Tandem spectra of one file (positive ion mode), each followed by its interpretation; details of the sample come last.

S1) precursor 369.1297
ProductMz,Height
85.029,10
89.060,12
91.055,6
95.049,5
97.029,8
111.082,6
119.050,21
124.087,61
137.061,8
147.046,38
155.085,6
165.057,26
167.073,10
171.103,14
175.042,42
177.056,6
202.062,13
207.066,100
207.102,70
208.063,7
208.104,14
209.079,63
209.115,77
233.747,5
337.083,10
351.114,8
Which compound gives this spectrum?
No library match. Formula: undetermined. By mass alone: 155.085 C12H11+, 124.087 C6H10N3+, 95.049 C6H7O+, 89.060 C4H9O2+, 85.029 C4H5O2+. Retention time: 2.5 min.

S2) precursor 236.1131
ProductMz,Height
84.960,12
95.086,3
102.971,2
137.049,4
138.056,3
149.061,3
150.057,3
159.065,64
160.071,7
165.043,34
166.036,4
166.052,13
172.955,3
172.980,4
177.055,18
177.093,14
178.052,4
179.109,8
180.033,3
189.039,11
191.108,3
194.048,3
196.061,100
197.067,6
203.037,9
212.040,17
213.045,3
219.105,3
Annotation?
Tentative composition C9H18NO6+. This ion alone may not settle the call. Some main peaks are unassigned, so the spectrum may be mixed. Retention time: 2.6 min.

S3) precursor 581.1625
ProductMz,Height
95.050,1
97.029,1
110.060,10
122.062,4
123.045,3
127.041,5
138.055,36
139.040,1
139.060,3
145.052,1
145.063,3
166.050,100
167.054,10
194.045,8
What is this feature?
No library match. Formula: undetermined. By mass alone: 138.055 C7H8NO2+, 110.060 C6H8NO+. Retention time: 3.0 min.

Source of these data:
Source: Zea mays
Mass spectrometer: Q-Exactive
Preparation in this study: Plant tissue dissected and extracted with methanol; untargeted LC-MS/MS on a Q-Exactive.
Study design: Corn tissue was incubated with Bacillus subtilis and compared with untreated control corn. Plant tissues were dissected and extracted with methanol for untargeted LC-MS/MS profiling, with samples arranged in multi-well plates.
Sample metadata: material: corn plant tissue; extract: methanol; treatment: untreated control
Dataset: Corn-Bacillus Interaction V
Accession: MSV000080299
